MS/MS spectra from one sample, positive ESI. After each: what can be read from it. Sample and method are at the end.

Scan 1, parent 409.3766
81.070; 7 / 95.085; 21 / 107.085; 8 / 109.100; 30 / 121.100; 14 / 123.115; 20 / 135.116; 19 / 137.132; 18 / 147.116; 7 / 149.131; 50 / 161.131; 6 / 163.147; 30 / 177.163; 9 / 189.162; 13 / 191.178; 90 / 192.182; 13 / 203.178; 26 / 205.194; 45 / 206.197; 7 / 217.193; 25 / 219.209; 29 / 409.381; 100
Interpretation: Formula candidates: C25H49N2O2+ (93% of fragment height). Retention 17.8 min.

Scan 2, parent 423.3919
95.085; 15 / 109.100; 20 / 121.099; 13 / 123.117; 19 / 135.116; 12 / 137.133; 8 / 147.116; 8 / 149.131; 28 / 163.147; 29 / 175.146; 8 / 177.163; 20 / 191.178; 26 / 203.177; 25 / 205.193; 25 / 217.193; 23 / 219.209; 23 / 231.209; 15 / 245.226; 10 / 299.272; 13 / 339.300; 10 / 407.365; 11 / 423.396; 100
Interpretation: Small ions: 137.133 C10H17+. Formula candidates: C26H51N2O2+ (96% of fragment height). Retention 17.8 min.

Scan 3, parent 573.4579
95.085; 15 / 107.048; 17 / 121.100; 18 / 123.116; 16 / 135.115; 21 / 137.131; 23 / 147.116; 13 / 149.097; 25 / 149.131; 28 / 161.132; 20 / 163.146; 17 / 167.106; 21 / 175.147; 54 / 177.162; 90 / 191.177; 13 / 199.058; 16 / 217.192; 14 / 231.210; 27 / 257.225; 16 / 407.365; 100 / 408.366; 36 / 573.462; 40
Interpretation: Not annotated. Retention 17.8 min.

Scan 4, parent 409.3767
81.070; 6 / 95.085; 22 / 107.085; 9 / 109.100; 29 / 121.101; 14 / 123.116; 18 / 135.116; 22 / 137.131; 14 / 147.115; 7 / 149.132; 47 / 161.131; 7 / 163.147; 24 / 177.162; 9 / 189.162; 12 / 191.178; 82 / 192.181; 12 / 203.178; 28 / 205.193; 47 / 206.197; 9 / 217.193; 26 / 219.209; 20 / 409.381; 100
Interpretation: Possibly a dimer of the ion at 205.193. Small ions: 81.070 C6H9+. Formula candidates: C25H49N2O2+ (93% of fragment height). Retention 17.8 min.

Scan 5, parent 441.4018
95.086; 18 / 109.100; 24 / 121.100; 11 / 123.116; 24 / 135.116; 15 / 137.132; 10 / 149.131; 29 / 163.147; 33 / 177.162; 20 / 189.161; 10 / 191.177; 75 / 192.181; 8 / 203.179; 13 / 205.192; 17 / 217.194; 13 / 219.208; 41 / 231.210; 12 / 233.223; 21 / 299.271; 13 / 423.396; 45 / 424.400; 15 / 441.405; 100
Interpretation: Small ions: 95.086 C7H11+. Formula candidates: C26H53N2O3+ (100% of fragment height). Retention 17.9 min.

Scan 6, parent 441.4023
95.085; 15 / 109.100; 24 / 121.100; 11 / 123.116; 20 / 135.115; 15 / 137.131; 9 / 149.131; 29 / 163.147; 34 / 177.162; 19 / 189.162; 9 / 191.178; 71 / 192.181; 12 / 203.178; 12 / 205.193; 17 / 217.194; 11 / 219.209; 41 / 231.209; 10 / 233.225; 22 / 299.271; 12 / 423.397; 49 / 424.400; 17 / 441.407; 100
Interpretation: Formula candidates: C26H53N2O3+ (96% of fragment height). Retention 17.9 min.

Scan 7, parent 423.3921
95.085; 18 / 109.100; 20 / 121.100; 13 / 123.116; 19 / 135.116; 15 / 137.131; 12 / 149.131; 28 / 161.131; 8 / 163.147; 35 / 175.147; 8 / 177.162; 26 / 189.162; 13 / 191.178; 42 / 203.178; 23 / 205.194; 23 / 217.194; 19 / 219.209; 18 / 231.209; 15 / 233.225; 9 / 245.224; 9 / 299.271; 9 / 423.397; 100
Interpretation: Formula candidates: C26H51N2O2+ (100% of fragment height). Retention 17.9 min.

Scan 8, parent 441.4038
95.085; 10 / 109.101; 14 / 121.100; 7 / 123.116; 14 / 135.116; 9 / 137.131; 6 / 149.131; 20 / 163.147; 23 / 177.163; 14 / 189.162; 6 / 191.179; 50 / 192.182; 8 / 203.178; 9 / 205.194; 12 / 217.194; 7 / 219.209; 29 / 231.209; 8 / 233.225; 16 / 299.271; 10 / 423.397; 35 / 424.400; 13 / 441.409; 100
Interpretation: Likely formula C31H52O ([M+H]+, ion C31H53O+). A better scan would help confirm this. Retention 17.9 min.
Peaks: 95.085: C7H11+; 109.101: C8H13+; 121.100: C9H13+; 123.116: C9H15+; 135.116: C10H15+; 137.131: C10H17+; 149.131: C11H17+; 163.147: C12H19+; 177.163: C13H21+; 189.162: C14H21+; 191.179: C14H23+; 203.178: C15H23+; 205.194: C15H25+; 217.194: C16H25+; 219.209: C16H27+; 231.209: C17H27+; 233.225: C17H29+; 299.271: C22H35+ loss of C9H18O; 423.397: C31H51+ loss of H2O; 441.409: precursor

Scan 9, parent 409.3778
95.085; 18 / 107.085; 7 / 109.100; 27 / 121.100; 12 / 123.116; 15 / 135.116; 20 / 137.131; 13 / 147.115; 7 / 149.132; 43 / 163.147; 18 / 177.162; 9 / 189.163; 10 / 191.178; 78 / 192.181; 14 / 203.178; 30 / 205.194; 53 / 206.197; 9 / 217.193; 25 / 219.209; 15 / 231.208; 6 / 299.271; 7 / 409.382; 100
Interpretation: Possibly a dimer of the ion at 205.194. Formula candidates: C25H49N2O2+ (92% of fragment height); C30H49+ (92% of fragment height). Assuming C25H49N2O2+: fragments: 231.208 C12H27N2O2+, 219.209 C16H27+, 217.193 C16H25+, 205.194 C15H25+, 203.178 C15H23+, 191.178 C14H23+, 189.163 C14H21+, 177.162 C13H21+, 163.147 C12H19+, 149.132 C11H17+, 147.115 C11H15+, 137.131 C10H17+, 135.116 C10H15+, 123.116 C9H15+, 121.100 C9H13+, 109.100 C8H13+, 107.085 C8H11+, 95.085 C7H11+. Retention 17.9 min.

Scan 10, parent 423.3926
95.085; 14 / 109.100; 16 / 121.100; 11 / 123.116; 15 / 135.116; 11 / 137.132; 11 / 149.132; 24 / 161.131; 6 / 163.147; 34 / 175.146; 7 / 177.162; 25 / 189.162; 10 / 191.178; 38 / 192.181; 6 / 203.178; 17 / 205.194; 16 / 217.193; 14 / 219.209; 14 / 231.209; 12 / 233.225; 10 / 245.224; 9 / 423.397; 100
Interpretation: Formula candidates: C26H51N2O2+ (97% of fragment height). Retention 17.9 min.

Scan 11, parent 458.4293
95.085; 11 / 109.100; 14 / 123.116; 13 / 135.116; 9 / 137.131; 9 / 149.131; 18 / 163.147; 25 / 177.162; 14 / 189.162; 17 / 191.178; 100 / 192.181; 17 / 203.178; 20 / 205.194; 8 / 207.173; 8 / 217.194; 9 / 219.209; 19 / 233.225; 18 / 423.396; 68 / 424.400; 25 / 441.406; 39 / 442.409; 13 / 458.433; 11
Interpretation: Formula candidates: C26H56N3O3+ (95% of fragment height). Retention 17.9 min.

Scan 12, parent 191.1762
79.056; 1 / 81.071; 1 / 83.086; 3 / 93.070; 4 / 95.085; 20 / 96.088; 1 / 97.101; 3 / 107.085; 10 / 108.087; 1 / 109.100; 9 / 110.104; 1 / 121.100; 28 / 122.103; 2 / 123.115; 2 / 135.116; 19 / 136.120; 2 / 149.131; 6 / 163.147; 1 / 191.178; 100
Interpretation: Small ions: 97.101 C7H13+, 83.086 C6H11+. Retention 17.9 min.

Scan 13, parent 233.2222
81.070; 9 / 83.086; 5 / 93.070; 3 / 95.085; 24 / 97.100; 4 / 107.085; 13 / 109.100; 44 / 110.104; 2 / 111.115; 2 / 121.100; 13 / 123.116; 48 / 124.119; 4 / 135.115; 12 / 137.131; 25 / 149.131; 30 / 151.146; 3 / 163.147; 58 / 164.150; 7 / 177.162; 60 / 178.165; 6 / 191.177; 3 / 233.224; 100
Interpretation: Small ions: 97.100 C7H13+, 83.086 C6H11+. Retention 17.9 min.

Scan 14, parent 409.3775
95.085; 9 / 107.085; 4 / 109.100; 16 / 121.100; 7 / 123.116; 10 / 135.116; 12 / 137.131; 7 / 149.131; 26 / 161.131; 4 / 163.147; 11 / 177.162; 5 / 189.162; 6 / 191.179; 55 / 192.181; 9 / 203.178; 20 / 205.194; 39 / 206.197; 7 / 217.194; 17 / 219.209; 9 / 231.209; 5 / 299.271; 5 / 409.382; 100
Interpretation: Ion formula probably C30H49+. A better scan would help confirm this. Retention 18.0 min.
Peaks: 95.085: C7H11+; 107.085: C8H11+; 109.100: C8H13+; 121.100: C9H13+; 123.116: C9H15+; 135.116: C10H15+; 137.131: C10H17+; 149.131: C11H17+; 161.131: C12H17+; 163.147: C12H19+; 177.162: C13H21+; 189.162: C14H21+; 191.179: C14H23+; 203.178: C15H23+; 205.194: C15H25+; 217.194: C16H25+ loss of C14H24; 219.209: C16H27+ loss of C14H22; 231.209: C17H27+ loss of C13H22; 299.271: C22H35+ loss of C8H14; 409.382: precursor

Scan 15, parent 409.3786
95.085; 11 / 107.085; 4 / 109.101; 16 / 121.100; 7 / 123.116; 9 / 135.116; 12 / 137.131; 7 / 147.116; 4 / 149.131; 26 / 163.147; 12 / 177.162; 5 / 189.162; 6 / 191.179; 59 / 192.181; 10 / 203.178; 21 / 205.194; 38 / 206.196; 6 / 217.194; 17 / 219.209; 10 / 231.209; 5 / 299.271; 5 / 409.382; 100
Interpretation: Ion formula probably C30H49+. A better scan would help confirm this. Retention 18.0 min.
Peaks: 95.085: C7H11+; 107.085: C8H11+; 109.101: C8H13+; 121.100: C9H13+; 123.116: C9H15+; 135.116: C10H15+; 137.131: C10H17+; 147.116: C11H15+; 149.131: C11H17+; 163.147: C12H19+; 177.162: C13H21+; 189.162: C14H21+; 191.179: C14H23+; 203.178: C15H23+; 205.194: C15H25+; 217.194: C16H25+ loss of C14H24; 219.209: C16H27+ loss of C14H22; 231.209: C17H27+ loss of C13H22; 299.271: C22H35+ loss of C8H14; 409.382: precursor

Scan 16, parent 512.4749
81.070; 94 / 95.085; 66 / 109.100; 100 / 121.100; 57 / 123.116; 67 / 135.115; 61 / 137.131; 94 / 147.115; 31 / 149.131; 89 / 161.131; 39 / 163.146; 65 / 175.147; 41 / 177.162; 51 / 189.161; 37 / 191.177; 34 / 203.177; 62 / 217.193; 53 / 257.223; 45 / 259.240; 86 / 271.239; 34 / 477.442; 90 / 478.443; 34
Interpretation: Small ions: 81.070 C6H9+. Retention 18.0 min.

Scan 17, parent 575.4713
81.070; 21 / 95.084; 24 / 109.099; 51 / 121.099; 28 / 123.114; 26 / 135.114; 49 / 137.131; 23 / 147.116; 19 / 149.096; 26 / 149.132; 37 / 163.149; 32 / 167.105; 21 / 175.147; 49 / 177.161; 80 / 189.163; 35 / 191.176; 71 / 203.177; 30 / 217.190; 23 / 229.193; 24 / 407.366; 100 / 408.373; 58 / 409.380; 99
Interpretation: Small ions: 163.149 C12H19+. Retention 18.0 min.

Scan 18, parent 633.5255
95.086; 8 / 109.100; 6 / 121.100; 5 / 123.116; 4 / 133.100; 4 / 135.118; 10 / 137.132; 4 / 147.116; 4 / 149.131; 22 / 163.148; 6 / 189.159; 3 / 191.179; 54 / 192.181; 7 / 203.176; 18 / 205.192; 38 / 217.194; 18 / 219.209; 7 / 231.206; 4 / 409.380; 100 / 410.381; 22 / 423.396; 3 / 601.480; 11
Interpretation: Small ions: 135.118 C10H15+, 95.086 C7H11+. Retention 18.0 min.

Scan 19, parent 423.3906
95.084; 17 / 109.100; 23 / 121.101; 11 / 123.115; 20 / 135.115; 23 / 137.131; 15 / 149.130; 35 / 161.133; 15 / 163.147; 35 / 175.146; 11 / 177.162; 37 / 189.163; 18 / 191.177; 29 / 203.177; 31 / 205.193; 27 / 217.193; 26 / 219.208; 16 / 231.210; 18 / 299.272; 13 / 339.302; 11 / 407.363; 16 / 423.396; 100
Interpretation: Formula candidates: C26H51N2O2+ (96% of fragment height). Retention 18.0 min.

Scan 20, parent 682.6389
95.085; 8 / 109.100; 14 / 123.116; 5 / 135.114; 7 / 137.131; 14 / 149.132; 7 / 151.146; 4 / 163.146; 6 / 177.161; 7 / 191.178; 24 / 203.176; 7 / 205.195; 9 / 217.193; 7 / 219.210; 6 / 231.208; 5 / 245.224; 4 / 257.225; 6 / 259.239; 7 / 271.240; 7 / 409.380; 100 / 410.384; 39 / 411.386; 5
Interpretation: Formula candidates: C41H84N3O4+ (100% of fragment height). Retention 18.0 min.

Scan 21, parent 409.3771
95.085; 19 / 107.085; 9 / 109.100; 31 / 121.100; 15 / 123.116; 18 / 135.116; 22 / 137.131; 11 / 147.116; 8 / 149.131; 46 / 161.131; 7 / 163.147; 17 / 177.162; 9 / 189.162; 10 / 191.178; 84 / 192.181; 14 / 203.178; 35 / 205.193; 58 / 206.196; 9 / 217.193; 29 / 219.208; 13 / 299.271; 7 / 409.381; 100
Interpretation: Possibly a dimer of the ion at 205.193. Formula candidates: C25H49N2O2+ (93% of fragment height). Assuming C25H49N2O2+: fragments: 217.193 C16H25+, 205.193 C15H25+, 203.178 C15H23+, 191.178 C14H23+, 189.162 C14H21+, 177.162 C13H21+, 163.147 C12H19+, 161.131 C12H17+, 149.131 C11H17+, 147.116 C11H15+, 137.131 C10H17+, 135.116 C10H15+, 123.116 C9H15+, 121.100 C9H13+, 109.100 C8H13+, 107.085 C8H11+, 95.085 C7H11+. Retention 18.0 min.

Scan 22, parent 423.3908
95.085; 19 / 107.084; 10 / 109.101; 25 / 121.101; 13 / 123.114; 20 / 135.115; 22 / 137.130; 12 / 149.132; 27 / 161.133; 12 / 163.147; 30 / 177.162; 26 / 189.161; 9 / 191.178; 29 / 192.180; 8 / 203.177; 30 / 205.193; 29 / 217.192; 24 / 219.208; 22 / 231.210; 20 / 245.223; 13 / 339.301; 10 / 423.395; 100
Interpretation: Formula candidates: C26H51N2O2+ (91% of fragment height). Retention 18.1 min.

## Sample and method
Organism or sample type: Euphorbia lathyris
MS platform: Maxis II q-TOF
Preparation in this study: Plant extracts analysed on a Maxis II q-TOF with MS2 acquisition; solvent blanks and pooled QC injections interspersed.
Sample metadata: material: stem
Dataset: Various plant parts
